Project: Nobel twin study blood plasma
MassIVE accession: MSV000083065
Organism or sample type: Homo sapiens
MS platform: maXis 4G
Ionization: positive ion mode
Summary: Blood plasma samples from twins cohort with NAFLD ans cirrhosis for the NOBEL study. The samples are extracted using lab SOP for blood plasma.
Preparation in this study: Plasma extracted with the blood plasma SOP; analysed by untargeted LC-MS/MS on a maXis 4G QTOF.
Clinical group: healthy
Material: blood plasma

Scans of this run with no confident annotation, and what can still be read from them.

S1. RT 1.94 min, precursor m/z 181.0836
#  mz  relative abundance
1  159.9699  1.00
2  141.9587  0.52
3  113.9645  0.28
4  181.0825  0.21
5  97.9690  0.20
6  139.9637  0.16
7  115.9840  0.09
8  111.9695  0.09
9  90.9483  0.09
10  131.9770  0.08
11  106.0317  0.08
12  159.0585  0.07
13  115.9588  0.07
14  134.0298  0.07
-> Likely inorganic or metal-containing ion.

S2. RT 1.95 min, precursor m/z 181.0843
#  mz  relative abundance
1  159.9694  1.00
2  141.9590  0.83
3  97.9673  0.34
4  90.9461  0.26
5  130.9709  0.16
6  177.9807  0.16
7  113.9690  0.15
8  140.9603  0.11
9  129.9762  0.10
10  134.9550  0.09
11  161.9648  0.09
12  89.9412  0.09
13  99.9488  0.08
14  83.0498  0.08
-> Likely inorganic or metal-containing ion.

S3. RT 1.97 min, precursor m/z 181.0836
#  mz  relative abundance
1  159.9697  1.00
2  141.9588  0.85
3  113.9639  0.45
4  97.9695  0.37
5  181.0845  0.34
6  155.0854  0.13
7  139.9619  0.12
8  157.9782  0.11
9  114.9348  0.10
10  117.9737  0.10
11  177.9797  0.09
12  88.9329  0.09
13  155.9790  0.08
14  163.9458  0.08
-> Likely inorganic or metal-containing ion.

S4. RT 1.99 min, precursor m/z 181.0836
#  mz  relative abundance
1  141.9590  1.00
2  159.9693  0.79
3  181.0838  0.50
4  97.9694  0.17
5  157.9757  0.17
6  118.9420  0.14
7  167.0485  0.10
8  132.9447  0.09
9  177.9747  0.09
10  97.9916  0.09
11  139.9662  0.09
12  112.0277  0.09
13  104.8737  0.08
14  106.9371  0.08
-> Likely inorganic or metal-containing ion.

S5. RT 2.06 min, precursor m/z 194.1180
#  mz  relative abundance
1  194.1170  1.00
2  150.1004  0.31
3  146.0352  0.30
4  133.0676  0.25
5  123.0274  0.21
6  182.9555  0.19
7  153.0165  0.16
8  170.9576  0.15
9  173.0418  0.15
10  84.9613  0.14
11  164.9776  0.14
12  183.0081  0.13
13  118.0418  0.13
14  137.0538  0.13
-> Best ion formula, uncertain: C11H16NO2+. Much of the strong signal is not assigned to this ion.

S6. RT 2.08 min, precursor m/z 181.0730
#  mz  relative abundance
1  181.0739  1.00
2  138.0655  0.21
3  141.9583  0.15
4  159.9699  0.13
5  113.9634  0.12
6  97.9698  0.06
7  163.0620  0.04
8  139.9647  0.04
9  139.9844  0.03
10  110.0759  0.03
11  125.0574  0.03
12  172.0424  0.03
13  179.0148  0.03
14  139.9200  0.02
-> Losses from the precursor: H2O to 163.0620.

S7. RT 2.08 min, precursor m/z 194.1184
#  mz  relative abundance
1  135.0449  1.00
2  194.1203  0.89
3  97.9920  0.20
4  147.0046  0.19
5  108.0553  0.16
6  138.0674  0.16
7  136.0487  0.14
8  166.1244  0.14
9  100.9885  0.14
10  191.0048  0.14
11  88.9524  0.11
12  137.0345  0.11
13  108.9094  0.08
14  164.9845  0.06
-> Ranked ion formulas (unconfirmed): C11H16NO2+, score 0.09. Losses from the precursor: CO to 166.1244, C3H9N to 135.0449.

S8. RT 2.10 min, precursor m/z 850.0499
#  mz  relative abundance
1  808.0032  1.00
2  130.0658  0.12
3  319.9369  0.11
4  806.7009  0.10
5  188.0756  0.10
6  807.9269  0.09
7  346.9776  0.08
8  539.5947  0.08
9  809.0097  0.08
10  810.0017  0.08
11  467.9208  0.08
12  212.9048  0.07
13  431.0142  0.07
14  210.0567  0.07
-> Losses from the precursor: C3H6 to 808.0032.

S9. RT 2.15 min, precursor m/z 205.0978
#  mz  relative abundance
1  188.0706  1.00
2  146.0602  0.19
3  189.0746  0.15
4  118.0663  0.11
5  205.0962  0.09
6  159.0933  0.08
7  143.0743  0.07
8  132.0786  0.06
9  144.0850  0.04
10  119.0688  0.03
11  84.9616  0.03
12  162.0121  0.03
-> Likely formula C11H12N2O2 ([M+H]+, ion C11H13N2O2+). This scan alone may not settle the call.
Structure candidates for C11H12N2O2 [M+H]+, most likely first: 2-(1H-indol-3-ylmethylamino)acetic acid, O=C(O)CNCc1c[nH]c2ccccc12 (0.29); Tryptophan, NC(Cc1c[nH]c2ccccc12)C(=O)O (0.09); other (0.62)

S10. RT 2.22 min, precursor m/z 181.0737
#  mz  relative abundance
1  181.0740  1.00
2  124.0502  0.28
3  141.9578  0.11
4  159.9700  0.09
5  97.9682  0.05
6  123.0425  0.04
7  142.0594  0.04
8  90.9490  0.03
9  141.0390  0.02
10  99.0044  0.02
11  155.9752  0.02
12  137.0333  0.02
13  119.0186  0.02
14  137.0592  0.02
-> Best ion formula, uncertain: C10H10N2Na+. Another ion of the same compound would help confirm this.

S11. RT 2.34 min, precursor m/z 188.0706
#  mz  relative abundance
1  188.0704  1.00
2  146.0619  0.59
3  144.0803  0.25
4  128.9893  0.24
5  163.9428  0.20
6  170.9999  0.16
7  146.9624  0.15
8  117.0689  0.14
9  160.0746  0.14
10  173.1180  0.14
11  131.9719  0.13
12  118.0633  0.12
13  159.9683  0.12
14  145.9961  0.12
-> Fragments: 144.0803 C10H10N+, 117.0689 C9H9+. The ion is C11H10NO2+. May be an in-source fragment. Much of the strong signal is not assigned to this ion.

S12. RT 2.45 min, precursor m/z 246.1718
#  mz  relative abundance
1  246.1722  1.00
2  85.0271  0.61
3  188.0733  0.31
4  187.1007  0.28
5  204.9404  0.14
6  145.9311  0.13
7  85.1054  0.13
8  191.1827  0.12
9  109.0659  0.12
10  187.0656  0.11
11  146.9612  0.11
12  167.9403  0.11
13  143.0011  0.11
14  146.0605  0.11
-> The ion is C12H24NO4+. This scan alone may not settle the call. Much of the strong signal is not assigned to this ion.

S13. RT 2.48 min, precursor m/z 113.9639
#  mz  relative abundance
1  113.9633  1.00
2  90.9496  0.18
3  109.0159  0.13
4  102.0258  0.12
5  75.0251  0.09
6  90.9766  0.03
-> Reads as iron adduct ion (FeC2H4NO+). This scan alone may not settle the call.

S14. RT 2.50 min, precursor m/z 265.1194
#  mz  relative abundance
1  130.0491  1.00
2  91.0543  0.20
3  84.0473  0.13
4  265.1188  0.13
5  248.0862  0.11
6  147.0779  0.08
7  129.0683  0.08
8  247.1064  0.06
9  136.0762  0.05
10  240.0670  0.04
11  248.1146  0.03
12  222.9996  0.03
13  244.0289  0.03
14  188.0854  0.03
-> Tentatively Phenylacetylglutamine, NC(=O)CCC(NC(=O)Cc1ccccc1)C(=O)O (C13H16N2O4, [M+H]+). This scan alone may not settle the call.
Structure candidates for C13H16N2O4 [M+H]+, most likely first: Phenylacetylglutamine, NC(=O)CCC(NC(=O)Cc1ccccc1)C(=O)O (0.52); other (0.48)

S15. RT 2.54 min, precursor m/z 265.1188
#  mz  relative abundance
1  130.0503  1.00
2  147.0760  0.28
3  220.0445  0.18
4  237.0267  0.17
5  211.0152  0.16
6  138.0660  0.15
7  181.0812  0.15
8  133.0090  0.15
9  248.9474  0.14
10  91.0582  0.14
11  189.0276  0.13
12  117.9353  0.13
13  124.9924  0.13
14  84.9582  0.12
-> Assigned ions: 147.0760 C5H11N2O3+, 130.0503 C5H8NO3+. Tentatively Phenylacetylglutamine, NC(=O)CCC(NC(=O)Cc1ccccc1)C(=O)O (C13H16N2O4, [M+H]+). Much of the strong signal is not assigned to this ion.

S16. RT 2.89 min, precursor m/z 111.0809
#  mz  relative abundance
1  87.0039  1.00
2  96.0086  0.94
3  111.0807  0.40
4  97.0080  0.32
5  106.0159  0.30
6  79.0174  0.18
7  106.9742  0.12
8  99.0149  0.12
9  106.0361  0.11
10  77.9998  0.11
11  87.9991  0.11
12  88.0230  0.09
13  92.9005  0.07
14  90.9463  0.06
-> No annotation.

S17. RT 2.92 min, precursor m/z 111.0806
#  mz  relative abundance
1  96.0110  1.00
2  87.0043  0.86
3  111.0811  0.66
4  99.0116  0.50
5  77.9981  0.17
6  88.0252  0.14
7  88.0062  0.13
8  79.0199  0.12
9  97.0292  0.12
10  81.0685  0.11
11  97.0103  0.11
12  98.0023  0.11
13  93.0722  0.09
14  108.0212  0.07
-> Best ion formula, uncertain: C7H11O+. The call may need more than this one scan. Much of the strong signal is not assigned to this ion.

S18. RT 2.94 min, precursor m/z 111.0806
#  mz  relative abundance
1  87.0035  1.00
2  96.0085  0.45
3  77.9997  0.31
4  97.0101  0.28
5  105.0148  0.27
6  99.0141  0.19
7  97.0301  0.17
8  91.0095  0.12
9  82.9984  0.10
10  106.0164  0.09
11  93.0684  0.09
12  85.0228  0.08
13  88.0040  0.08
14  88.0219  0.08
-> Best ion formula, uncertain: C7H11O+. The call may need more than this one scan. Much of the strong signal is not assigned to this ion.

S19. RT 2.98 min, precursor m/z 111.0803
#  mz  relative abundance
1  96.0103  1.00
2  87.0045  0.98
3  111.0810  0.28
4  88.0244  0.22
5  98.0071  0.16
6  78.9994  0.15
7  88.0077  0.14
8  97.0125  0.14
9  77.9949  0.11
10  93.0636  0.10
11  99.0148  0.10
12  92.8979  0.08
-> Best ion formula, uncertain: C7H11O+. The call may need more than this one scan. Much of the strong signal is not assigned to this ion.

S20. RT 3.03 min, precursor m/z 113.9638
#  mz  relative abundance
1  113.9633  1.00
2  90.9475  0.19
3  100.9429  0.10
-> Reads as iron adduct ion (FeC2H4NO+). This scan alone may not settle the call.

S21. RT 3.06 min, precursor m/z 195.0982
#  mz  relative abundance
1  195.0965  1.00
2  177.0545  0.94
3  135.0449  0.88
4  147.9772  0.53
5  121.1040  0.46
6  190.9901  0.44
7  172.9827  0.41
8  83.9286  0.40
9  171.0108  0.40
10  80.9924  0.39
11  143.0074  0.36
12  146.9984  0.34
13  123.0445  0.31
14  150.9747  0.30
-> Best ion formula, uncertain: C9H16NaO3+. This scan alone may not settle the call.

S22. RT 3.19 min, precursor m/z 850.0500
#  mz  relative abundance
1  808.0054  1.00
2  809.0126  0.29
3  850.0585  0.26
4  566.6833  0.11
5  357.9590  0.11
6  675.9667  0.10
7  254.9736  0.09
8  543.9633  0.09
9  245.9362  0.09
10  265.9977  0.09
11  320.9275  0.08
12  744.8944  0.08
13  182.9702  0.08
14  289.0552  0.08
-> Losses from the precursor: C3H6 to 808.0054.

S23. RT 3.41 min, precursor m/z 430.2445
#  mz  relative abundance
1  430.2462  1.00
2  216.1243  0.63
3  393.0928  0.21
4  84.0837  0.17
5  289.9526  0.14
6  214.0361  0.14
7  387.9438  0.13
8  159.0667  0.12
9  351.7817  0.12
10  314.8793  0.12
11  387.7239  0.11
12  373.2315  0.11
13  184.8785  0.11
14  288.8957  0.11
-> The ion is C21H36NO8+. This scan alone may not settle the call.

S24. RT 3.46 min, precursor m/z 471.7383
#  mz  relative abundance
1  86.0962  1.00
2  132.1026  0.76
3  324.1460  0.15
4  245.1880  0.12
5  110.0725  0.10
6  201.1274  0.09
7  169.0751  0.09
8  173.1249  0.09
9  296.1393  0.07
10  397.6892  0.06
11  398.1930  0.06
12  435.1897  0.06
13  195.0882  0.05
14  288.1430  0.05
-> Not annotated.

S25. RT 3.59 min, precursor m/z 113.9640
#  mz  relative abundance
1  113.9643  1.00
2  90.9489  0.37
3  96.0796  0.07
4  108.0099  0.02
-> Reads as iron adduct ion (FeC2H4NO+). This scan alone may not settle the call.

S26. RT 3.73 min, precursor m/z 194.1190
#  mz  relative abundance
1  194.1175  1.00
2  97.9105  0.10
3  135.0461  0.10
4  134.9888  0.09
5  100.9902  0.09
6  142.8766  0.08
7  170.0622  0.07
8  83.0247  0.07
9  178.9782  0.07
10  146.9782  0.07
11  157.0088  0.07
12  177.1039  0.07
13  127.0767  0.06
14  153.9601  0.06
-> Best ion formula, uncertain: C11H16NO2+. This scan alone may not settle the call.

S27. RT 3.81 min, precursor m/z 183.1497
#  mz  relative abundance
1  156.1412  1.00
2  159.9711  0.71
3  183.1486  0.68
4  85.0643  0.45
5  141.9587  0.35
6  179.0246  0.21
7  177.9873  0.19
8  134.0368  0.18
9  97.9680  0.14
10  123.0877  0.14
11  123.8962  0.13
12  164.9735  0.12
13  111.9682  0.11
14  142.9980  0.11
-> The ion is C10H19N2O+. This scan alone may not settle the call. Much of the strong signal is not assigned to this ion.

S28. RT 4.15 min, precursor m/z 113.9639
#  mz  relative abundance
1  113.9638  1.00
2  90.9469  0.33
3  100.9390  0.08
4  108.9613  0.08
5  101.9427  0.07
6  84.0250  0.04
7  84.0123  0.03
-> Reads as iron adduct ion (FeC2H4NO+).

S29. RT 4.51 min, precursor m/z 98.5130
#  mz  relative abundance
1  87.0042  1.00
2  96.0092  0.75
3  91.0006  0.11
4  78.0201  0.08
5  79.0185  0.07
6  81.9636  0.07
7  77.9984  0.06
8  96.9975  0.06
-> No annotation.
